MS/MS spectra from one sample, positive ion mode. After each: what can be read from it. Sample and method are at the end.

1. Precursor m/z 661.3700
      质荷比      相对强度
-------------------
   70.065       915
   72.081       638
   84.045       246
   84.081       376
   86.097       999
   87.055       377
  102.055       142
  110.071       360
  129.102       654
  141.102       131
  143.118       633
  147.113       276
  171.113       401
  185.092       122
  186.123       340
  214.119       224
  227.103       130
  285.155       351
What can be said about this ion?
C28H53N8O8S+; most likely C28H52N8O8S as [M+H]+. No structure assigned. RT 2.2 min.
Fragment ions: 70.065 C4H8N+; 72.081 C4H10N+; 84.045 C4H6NO+; 84.081 C5H10N+; 86.097 C5H12N+; 87.055 C3H7N2O+; 102.055 C4H8NO2+; 110.071 C5H8N3+; 141.102 C7H13N2O+; 143.118 C7H15N2O+; 147.113 C6H15N2O2+; 171.113 C8H15N2O2+; 186.123 C8H16N3O2+; 214.119 C9H16N3O3+

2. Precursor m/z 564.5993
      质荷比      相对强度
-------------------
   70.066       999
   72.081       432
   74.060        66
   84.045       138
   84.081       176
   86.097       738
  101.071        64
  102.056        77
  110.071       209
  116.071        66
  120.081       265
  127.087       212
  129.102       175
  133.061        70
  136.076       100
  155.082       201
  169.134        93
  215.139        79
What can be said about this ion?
By mass alone: 169.134 C9H17N2O+, 155.082 C7H11N2O2+, 136.076 C8H10NO+, 127.087 C6H11N2O+, 120.081 C8H10N+, 116.071 C5H10NO2+, 110.071 C5H8N3+, 102.056 C4H8NO2+, 101.071 C4H9N2O+, 86.097 C5H12N+, 84.081 C5H10N+, 84.045 C4H6NO+, 74.060 C3H8NO+, 72.081 C4H10N+, 70.066 C4H8N+. Formula: undetermined. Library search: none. RT 3.1 min.

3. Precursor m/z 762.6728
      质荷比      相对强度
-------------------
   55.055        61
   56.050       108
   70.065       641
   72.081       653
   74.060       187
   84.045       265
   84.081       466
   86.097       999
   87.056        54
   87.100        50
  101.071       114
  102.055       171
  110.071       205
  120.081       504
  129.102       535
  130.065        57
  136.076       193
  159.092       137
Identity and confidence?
By mass alone: 159.092 C10H11N2+, 136.076 C8H10NO+, 130.065 C9H8N+, 120.081 C8H10N+, 110.071 C5H8N3+, 102.055 C4H8NO2+, 101.071 C4H9N2O+, 87.056 C3H7N2O+, 86.097 C5H12N+, 84.081 C5H10N+, 84.045 C4H6NO+, 74.060 C3H8NO+, 72.081 C4H10N+, 70.065 C4H8N+, 56.050 C3H6N+, 55.055 C4H7+. Formula: undetermined. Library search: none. RT 3.9 min.

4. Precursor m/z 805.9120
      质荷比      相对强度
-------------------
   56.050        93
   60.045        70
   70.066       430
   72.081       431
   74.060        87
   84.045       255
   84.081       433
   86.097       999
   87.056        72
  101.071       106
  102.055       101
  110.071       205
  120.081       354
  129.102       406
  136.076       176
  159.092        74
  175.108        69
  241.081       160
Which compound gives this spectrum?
By mass alone: 159.092 C10H11N2+, 136.076 C8H10NO+, 120.081 C8H10N+, 110.071 C5H8N3+, 102.055 C4H8NO2+, 101.071 C4H9N2O+, 87.056 C3H7N2O+, 86.097 C5H12N+, 84.081 C5H10N+, 84.045 C4H6NO+, 74.060 C3H8NO+, 72.081 C4H10N+, 70.066 C4H8N+, 60.045 C2H6NO+, 56.050 C3H6N+. Formula: undetermined. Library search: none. RT 4.3 min.

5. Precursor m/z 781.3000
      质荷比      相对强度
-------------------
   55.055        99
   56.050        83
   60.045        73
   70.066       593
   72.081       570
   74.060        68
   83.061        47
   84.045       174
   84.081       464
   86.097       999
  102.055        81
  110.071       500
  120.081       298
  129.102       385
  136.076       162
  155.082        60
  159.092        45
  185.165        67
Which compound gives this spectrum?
By mass alone: 155.082 C7H11N2O2+, 136.076 C8H10NO+, 120.081 C8H10N+, 110.071 C5H8N3+, 102.055 C4H8NO2+, 86.097 C5H12N+, 84.081 C5H10N+, 84.045 C4H6NO+, 74.060 C3H8NO+, 72.081 C4H10N+, 70.066 C4H8N+, 60.045 C2H6NO+, 56.050 C3H6N+, 55.055 C4H7+. Formula: undetermined. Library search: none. RT 4.5 min.

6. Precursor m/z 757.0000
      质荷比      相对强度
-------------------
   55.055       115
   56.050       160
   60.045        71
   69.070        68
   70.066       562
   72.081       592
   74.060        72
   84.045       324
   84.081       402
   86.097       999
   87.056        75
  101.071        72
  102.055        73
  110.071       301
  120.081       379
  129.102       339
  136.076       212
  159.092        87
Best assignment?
By mass alone: 159.092 C10H11N2+, 136.076 C8H10NO+, 120.081 C8H10N+, 110.071 C5H8N3+, 102.055 C4H8NO2+, 101.071 C4H9N2O+, 87.056 C3H7N2O+, 86.097 C5H12N+, 84.081 C5H10N+, 84.045 C4H6NO+, 74.060 C3H8NO+, 72.081 C4H10N+, 70.066 C4H8N+, 69.070 C5H9+, 60.045 C2H6NO+, 56.050 C3H6N+, 55.055 C4H7+. Formula: undetermined. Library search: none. RT 4.7 min.

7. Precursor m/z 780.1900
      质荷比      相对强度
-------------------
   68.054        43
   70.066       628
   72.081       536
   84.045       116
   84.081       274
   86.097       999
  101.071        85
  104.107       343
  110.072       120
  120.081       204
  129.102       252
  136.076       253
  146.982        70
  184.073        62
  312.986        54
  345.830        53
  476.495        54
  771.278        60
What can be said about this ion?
By mass alone: 136.076 C8H10NO+, 120.081 C8H10N+, 110.072 C5H8N3+, 104.107 C5H14NO+, 101.071 C4H9N2O+, 86.097 C5H12N+, 84.081 C5H10N+, 84.045 C4H6NO+, 72.081 C4H10N+, 70.066 C4H8N+. Formula: undetermined. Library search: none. RT 6.1 min.

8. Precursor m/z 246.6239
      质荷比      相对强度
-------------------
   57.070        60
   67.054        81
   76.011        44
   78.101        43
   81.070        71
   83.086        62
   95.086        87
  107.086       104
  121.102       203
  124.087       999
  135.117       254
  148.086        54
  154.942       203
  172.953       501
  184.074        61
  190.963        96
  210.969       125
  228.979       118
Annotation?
Formula: undetermined. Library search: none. RT 6.2 min.

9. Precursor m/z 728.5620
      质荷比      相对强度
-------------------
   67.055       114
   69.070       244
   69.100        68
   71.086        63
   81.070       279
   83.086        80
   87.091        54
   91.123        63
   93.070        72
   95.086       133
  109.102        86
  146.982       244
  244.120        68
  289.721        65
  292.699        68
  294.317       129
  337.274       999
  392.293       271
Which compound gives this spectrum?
C41H79NO7P+; most likely C41H78NO7P as [M+H]+. No structure assigned. This scan alone may not settle the call. RT 8.2 min.
Fragment ions: 67.055 C5H7+; 69.070 C5H9+; 71.086 C5H11+; 81.070 C6H9+; 83.086 C6H11+; 93.070 C7H9+; 95.086 C7H11+; 109.102 C8H13+; 294.317 C20H40N+; 337.274 C21H37O3+; 392.293 C20H43NO4P+

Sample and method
Organism or sample type: Mus musculus
Acquired on: Q Exactive
Method: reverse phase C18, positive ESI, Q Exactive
Extract: methanol-water (1:1)
Title: ABX 3D Mouse Plates 1-16
